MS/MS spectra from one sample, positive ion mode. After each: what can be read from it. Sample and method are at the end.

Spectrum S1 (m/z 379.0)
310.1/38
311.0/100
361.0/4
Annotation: Likely inorganic or metal-containing ion. A better scan would help confirm this. (p = 0.78). Retention 762 s. CE 35.

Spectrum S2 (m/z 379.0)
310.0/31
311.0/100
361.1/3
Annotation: Likely inorganic or metal-containing ion. A better scan would help confirm this. (p = 0.78). Retention 765 s. CE 35.

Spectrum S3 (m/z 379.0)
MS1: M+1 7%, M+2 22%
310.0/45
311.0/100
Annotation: Likely inorganic or metal-containing ion. A better scan would help confirm this. (p = 0.78). Retention 770 s. CE 35.

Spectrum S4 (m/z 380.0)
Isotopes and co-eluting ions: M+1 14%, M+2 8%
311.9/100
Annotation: Likely inorganic or metal-containing ion. A better scan would help confirm this. (p = 0.78). Retention 804 s. CE 35.

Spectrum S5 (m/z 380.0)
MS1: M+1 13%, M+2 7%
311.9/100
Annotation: Likely inorganic or metal-containing ion. A better scan would help confirm this. (p = 0.78). Retention 805 s. CE 35.

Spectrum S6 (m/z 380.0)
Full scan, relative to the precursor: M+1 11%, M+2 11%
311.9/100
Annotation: Likely inorganic or metal-containing ion. A better scan would help confirm this. (p = 0.78). Retention 807 s. CE 35.

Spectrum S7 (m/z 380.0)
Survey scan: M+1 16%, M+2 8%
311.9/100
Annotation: Likely inorganic or metal-containing ion. A better scan would help confirm this. (p = 0.78). Retention 814 s. CE 35.

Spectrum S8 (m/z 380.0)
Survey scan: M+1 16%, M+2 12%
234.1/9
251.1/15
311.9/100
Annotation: Likely inorganic or metal-containing ion. A better scan would help confirm this. (p = 0.78). Retention 823 s. CE 35.

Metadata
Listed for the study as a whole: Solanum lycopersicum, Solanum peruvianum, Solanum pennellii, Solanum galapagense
Acquired on: LTQ-FT (Thermo Fisher Scientific)
Sample metadata: organism: Solanum peruvianum; cultivar: LA3858; tissue: fruit
Dataset: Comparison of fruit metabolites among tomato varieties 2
